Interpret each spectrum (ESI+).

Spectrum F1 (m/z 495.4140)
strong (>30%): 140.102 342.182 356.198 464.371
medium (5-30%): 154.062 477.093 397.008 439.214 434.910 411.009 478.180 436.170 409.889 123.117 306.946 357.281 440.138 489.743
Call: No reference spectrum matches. No confident formula. Precursor loses CH5N to 464.371. Fragments with one fitting formula: 123.117 C9H15+. Observed at 2.3 min.

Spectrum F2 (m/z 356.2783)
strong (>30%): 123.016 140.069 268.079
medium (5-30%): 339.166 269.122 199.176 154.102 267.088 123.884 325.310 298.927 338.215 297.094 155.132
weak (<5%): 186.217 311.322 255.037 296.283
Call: Tentative composition C20H38NO4+. Much of the strong signal is not assigned to this ion. Observed at 7.9 min.

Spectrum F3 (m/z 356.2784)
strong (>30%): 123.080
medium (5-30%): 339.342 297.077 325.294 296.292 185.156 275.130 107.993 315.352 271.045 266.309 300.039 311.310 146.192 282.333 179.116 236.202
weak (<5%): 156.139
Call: Tentative composition C20H38NO4+. Observed at 11.3 min.
Peak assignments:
  123.080 C8H11O+
  156.139 C9H18NO+
  236.202 C15H26NO+

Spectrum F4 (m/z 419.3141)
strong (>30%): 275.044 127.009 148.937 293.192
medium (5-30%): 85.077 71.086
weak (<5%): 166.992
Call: Tentative composition C26H43O4+. This scan alone may not settle the call. Much of the strong signal is not assigned to this ion. Observed at 17.4 min.

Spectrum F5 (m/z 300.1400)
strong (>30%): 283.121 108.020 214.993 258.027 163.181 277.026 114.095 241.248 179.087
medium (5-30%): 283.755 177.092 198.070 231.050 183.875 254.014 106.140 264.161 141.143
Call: Tentative composition C10H18N7O4+. Observed at 18.7 min.

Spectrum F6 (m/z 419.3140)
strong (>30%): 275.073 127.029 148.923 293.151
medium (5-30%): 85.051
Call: Tentative composition C26H43O4+. This scan alone may not settle the call. Much of the strong signal is not assigned to this ion. Observed at 19.0 min.

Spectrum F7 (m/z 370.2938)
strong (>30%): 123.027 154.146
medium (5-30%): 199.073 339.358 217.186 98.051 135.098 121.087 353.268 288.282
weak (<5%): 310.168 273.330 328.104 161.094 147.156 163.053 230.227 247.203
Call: Tentative composition C21H40NO4+. This scan alone may not settle the call. Much of the strong signal is not assigned to this ion. Observed at 19.4 min.

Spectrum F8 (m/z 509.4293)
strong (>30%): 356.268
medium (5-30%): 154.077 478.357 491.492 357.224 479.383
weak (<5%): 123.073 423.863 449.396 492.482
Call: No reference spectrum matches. Tentative formulas, best first: C30H57N2O4+ (51% of fragment height). Observed at 19.4 min.

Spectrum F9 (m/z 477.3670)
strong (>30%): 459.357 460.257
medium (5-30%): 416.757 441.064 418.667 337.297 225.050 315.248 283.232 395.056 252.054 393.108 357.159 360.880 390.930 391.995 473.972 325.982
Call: Tentative composition C28H49N2O4+. Observed at 20.6 min.

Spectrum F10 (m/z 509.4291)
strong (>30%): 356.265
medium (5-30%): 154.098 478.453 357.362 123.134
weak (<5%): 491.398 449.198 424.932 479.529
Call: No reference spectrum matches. Tentative formulas, best first: C30H57N2O4+ (58% of fragment height). Observed at 21.0 min.

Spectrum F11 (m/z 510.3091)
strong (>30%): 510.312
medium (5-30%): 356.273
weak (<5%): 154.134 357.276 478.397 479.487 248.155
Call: Ion formula C33H40N3O2+; adduct and structure open. This scan alone may not settle the call. Observed at 22.5 min.

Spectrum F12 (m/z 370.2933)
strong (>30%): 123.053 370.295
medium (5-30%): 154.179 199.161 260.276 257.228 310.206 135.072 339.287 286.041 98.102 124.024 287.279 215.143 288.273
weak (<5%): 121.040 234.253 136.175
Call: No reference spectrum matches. Tentative formulas, best first: C21H40NO4+ (29% of fragment height). Observed at 23.6 min.

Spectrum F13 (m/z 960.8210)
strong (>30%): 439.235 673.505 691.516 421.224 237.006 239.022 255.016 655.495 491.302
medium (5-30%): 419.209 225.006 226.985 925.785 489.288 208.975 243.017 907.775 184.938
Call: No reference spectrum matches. No confident formula. Precursor loses H2O + NH3 to 925.785. Observed at 27.5 min.

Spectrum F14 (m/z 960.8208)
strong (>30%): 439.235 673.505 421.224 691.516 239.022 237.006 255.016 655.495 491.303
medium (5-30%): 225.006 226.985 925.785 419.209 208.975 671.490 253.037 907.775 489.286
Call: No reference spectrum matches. No confident formula. Precursor loses H2O + NH3 to 925.785. Observed at 28.0 min.

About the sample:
MS platform: LTQ Velos ETD
Sample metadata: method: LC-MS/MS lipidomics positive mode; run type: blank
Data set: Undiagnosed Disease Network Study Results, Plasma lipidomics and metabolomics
